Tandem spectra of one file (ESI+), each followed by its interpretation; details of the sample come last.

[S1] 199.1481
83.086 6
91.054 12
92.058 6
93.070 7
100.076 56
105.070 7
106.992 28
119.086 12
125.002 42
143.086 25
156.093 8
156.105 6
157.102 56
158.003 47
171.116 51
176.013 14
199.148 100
Best ion formula, uncertain: C15H19+. Retention time: 676 s.

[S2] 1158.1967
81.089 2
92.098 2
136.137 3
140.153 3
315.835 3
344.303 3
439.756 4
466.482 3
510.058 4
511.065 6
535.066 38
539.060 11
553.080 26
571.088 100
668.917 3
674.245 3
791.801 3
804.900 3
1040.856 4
Ion formula C60H40NO24+; adduct and structure open. This ion alone may not settle the call. Some main peaks are unassigned, so the spectrum may be mixed. Retention time: 782 s.

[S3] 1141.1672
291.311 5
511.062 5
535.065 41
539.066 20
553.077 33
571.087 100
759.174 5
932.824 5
Best ion formula, uncertain: C60H37O24+. Some main peaks are unassigned, so the spectrum may be mixed. Retention time: 784 s.

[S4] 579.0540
138.144 2
165.179 2
219.789 2
547.024 3
548.035 13
551.058 13 C28H16NaO11+ (CO lost)
561.047 4
579.054 100 C29H16NaO12+ precursor
Likely formula C29H16O12 ([M+Na]+, ion C29H16NaO12+). This ion alone may not settle the call. Retention time: 694 s.

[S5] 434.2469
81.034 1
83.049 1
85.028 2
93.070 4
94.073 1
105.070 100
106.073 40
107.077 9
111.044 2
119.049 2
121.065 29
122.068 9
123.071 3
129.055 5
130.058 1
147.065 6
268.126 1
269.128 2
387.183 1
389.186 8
By mass alone: 121.065 C8H9O+, 105.070 C8H9+. Retention time: 798 s.

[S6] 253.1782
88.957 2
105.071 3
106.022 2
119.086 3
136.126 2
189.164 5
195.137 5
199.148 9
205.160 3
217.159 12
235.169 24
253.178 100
By mass alone: 119.086 C9H11+. Retention time: 593 s.

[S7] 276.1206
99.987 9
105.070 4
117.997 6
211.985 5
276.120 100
Best ion formula, uncertain: C13H19NNaO4+. Retention time: 610 s.

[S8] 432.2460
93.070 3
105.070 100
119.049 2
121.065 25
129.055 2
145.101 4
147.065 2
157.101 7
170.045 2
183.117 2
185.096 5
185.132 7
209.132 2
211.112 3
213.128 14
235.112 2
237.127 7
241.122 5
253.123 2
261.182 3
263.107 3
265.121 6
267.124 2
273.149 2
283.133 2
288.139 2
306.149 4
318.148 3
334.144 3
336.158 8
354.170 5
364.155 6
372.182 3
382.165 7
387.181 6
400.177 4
By mass alone: 157.101 C12H13+, 121.065 C8H9O+, 105.070 C8H9+. Retention time: 802 s.

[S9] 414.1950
76.022 7 C2H6NS+
88.039 4
93.070 15 C7H9+
95.086 15 C7H11+
109.101 3
111.080 19 C7H11O+
118.032 14 C4H8NOS+
121.101 5 C9H13+
122.027 91 C3H8NO2S+
122.059 3
123.081 12 C8H11O+
130.050 5 C5H8NO3+
139.076 6 C8H11O2+
146.028 12 C5H8NO2S+
158.984 3
162.059 3
164.038 100 C5H10NO3S+
167.826 3
173.132 11 C13H17+
187.148 4
189.900 3
205.159 4
215.144 12 C15H19O+ (C5H13NO5S lost)
233.153 7 C15H21O2+ (C5H11NO4S lost)
251.164 25 C15H23O3+ (C5H9NO3S lost)
338.884 3
Likely formula C20H31NO6S ([M+H]+, ion C20H32NO6S+). Retention time: 579 s.

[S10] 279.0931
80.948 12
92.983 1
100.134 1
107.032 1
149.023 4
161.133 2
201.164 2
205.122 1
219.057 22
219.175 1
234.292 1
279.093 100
Ion formula C18H16OP+; adduct and structure open. Retention time: 751 s.

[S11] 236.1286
82.065 95 C5H8N+ (C8H10O3 lost)
95.049 49 C6H7O+ (C7H11NO2 lost)
99.080 17 C6H11O+ (C7H7NO2 lost)
108.081 6 C7H10N+ (C6H8O3 lost)
110.060 75 C6H8NO+ (C7H10O2 lost)
117.055 3
124.076 5 C7H10NO+ (C6H8O2 lost)
127.075 59 C7H11O2+ (C6H7NO lost)
148.112 69 C10H14N+ (C3H4O3 lost)
152.071 100 C8H10NO2+ (C5H8O lost)
159.065 98
176.107 10 C11H14NO+ (C2H4O2 lost)
178.086 3
208.133 59 C12H18NO2+ (CO lost)
218.119 3
236.130 21 C13H18NO3+ precursor
Likely formula C13H17NO3 ([M+H]+, ion C13H18NO3+). Retention time: 612 s.

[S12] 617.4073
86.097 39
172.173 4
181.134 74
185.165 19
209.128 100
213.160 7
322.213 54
By mass alone: 86.097 C5H12N+. Formula candidates: C37H53N4O4+ (95% of fragment height). Retention time: 799 s.

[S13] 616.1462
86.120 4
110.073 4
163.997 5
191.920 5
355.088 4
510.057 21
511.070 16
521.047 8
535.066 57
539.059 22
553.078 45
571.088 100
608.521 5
Mass differences fit C2H7N to 571.088. Formula candidates: C32H26NO12+ (83% of fragment height). Under C32H26NO12+: peaks explained: 571.088 C30H19O12+, 553.078 C30H17O11+, 539.059 C29H15O11+. Retention time: 781 s.

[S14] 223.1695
81.070 14 C6H9+ (C8H14O2 lost)
93.070 2
95.086 10 C7H11+ (C7H12O2 lost)
107.085 9 C8H11+ (C6H12O2 lost)
121.101 10 C9H13+ (C5H10O2 lost)
135.116 1
149.133 1
163.148 4
177.164 100 C13H21+ (CH2O2 lost)
187.148 2
199.997 1
205.159 23 C14H21O+ (H2O lost)
223.169 13 C14H23O2+ precursor
Best ion formula, uncertain: C14H23O2+. The call may need more than this one scan. Retention time: 709 s.

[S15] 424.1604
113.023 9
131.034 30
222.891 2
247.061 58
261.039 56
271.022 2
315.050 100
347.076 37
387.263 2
Formula candidates: C20H26NO9+ (68% of fragment height). Top candidate: [M+NH4]+ of C20H22O9. Under C20H26NO9+: fragments: 347.076 C17H15O8+, 261.039 C13H9O6+, 247.061 C13H11O5+, 131.034 C5H7O4+, 113.023 C5H5O3+. Retention time: 732 s.

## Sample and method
Sample origin: Fusarium culmorum
Instrument: Q-Exactive
Preparation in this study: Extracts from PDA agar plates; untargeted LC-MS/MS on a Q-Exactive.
Medium: PDA agar
Treatment: monoculture
Title: Fusarium - Serratia Interaction
Keywords: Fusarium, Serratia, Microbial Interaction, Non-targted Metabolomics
